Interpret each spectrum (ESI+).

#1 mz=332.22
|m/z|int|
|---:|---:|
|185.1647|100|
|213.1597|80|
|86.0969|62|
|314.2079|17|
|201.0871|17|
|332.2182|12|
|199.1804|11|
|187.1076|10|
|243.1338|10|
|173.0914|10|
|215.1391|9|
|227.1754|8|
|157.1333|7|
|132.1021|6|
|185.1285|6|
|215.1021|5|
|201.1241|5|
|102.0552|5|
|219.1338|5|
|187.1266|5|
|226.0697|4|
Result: Fragments with one fitting formula: 132.1021 C6H14NO2+, 86.0969 C5H12N+. tR 90 s.

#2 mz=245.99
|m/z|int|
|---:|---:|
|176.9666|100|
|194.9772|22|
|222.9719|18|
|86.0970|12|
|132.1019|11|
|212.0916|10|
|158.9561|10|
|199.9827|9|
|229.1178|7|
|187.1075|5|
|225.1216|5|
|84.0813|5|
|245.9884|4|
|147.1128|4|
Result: Likely inorganic or metal-containing ion. tR 93 s.

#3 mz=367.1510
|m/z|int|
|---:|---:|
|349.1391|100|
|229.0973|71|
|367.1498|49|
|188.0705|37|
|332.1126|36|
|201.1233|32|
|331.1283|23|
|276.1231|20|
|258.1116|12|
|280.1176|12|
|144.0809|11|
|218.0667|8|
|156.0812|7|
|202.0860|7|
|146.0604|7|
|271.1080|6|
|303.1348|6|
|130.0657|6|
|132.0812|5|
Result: Fragments with one fitting formula: 156.0812 C11H10N+, 144.0809 C10H10N+, 132.0812 C9H10N+, 130.0657 C9H8N+. tR 93 s.

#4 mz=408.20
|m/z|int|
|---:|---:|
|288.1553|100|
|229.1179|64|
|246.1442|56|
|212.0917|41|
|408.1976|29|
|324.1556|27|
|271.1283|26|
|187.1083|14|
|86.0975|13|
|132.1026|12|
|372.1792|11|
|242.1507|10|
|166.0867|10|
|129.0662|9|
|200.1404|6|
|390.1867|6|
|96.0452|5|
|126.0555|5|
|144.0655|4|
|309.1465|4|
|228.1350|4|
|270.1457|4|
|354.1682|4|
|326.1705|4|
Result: Fragments with one fitting formula: 132.1026 C6H14NO2+. tR 94 s.

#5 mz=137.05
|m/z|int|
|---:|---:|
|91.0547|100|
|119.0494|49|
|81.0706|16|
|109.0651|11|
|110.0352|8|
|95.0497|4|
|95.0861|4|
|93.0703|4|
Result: Not annotated. tR 97 s.

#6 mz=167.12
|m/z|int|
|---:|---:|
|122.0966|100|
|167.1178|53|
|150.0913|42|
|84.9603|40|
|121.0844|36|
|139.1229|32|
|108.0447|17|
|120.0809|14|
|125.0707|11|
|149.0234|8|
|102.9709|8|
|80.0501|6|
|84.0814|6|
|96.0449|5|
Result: Fragments with one fitting formula: 122.0966 C8H12N+, 108.0447 C6H6NO+, 84.0814 C5H10N+, 80.0501 C5H6N+. tR 99 s.

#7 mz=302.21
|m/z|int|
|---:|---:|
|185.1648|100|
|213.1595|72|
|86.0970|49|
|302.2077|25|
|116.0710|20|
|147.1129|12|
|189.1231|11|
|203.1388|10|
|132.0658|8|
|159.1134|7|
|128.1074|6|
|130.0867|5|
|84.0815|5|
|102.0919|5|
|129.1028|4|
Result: Fragments with one fitting formula: 130.0867 C6H12NO2+, 128.1074 C7H14NO+, 116.0710 C5H10NO2+, 86.0970 C5H12N+. tR 99 s.

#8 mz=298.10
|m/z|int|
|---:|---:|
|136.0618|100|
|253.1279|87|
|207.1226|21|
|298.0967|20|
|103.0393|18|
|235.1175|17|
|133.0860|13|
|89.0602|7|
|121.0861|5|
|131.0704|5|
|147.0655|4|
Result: Fragments with one fitting formula: 121.0861 C5H13O3+, 103.0393 C4H7O3+, 89.0602 C4H9O2+. tR 114 s.

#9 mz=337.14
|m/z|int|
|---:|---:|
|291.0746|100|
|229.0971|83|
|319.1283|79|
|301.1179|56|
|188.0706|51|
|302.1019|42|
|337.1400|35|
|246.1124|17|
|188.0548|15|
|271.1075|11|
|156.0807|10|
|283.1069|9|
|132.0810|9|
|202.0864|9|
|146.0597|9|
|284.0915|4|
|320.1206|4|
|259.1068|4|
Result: Fragments with one fitting formula: 156.0807 C11H10N+, 132.0810 C9H10N+. tR 115 s.

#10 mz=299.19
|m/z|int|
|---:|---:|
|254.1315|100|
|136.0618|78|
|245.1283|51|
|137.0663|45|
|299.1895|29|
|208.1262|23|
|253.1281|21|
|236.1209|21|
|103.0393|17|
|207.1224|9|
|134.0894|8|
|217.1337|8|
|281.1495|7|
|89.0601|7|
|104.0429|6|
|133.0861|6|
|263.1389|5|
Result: Fragments with one fitting formula: 89.0601 C4H9O2+. tR 119 s.

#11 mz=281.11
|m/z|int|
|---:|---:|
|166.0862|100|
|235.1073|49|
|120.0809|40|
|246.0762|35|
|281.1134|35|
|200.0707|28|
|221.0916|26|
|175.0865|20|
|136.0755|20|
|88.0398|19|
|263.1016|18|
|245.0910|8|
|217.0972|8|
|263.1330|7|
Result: Fragments with one fitting formula: 120.0809 C8H10N+, 88.0398 C3H6NO2+. tR 121 s.

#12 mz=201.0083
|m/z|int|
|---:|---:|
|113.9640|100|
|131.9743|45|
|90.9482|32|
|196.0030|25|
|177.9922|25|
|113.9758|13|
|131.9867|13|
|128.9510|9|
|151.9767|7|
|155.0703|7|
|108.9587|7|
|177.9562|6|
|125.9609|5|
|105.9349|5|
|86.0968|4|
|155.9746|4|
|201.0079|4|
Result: Likely inorganic or metal-containing ion. tR 123 s.

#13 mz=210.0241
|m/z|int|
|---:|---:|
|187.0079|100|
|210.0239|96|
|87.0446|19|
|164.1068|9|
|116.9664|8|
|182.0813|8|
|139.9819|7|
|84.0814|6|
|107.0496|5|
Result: Likely inorganic or metal-containing ion. A better scan would help confirm this. tR 124 s.

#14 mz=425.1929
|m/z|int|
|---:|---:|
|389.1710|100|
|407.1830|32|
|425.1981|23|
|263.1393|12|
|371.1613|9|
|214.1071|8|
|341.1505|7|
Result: Not annotated. tR 132 s.

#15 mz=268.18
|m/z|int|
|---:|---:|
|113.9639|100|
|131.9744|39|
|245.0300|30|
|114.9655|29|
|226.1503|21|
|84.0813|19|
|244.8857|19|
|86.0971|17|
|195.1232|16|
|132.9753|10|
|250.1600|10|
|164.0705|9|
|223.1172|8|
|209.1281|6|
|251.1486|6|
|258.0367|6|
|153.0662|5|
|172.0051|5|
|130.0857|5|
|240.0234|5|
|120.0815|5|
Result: Fragments with one fitting formula: 86.0971 C5H12N+, 84.0813 C5H10N+. tR 132 s.

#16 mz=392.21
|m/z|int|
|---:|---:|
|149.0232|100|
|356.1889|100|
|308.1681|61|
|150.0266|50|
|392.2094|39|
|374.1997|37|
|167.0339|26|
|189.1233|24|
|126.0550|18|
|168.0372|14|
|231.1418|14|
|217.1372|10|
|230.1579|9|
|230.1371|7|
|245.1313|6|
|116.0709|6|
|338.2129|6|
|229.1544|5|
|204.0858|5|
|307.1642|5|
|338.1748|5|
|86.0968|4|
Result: Fragments with one fitting formula: 116.0709 C5H10NO2+. tR 137 s.

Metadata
Organism or sample type: Homo sapiens
MS platform: Q Exactive
Method: Q Exactive
Material: feces
Project: AMG SeedGrant
Keywords: fecal, American gut, uk gut
